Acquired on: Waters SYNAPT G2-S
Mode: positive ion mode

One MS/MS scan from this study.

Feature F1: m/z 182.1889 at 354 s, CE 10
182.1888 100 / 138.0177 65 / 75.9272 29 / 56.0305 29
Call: Best ion formula, uncertain: C12H24N+. Some main peaks are unassigned, so the spectrum may be mixed.
